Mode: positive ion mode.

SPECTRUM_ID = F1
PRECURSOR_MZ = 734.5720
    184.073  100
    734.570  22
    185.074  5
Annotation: Ion formula probably C40H81NO8P+. tR 4.4 min. Energy setting: 20.
Assigned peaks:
  184.073 = C5H15NO4P+
  734.570 = C40H81NO8P+ (precursor)

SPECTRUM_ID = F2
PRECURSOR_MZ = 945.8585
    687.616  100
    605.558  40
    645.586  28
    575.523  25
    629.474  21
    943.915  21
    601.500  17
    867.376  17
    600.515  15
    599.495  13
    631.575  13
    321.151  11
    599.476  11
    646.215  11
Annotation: Ion formula C59H113N2O6+; adduct and structure open. Another ion of the same compound would help confirm this. tR 9.8 min. Energy setting: 20.

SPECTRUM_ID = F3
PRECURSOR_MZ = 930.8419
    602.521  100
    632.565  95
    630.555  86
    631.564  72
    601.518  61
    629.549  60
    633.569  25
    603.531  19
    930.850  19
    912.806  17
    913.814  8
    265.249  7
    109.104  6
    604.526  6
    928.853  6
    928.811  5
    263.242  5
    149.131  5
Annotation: Ion formula C59H110NO6+; adduct and structure open. What was isolated is the M+2 isotope of that ion. tR 9.4 min. Energy setting: 20.

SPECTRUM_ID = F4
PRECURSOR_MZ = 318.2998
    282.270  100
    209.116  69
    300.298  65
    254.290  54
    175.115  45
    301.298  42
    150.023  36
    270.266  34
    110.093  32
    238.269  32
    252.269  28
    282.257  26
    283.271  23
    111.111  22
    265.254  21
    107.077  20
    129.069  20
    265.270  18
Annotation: Ion formula probably C18H40NO3+. Some main peaks are unassigned, so the spectrum may be mixed. tR 1.5 min. Energy setting: 20.

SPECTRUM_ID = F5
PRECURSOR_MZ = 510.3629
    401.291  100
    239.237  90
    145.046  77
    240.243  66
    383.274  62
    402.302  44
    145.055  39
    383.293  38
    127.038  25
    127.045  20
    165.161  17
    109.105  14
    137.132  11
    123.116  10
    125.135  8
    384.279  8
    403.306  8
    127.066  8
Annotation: Ion formula probably C25H52NO9+. A better scan would help confirm this. Some main peaks are unassigned, so the spectrum may be mixed. tR 2.1 min. Energy setting: 20.

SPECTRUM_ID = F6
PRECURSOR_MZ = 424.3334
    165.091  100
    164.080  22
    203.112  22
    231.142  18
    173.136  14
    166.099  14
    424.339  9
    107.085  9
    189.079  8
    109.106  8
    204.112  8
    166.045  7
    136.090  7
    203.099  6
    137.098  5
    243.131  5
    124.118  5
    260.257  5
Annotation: Low-mass fragments fit 107.085 C8H11+. Tentative formulas, best first: C25H47NO2P+ 0.13. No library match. tR 3.7 min. Energy setting: 20.

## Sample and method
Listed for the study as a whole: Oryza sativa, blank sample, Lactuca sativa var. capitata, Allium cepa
Mass spectrometer: Waters Xevo G2 Q-Tof
Run details: tissue: caryopsis; cultivar: Koshihikari; organism: Oryza sativa
Data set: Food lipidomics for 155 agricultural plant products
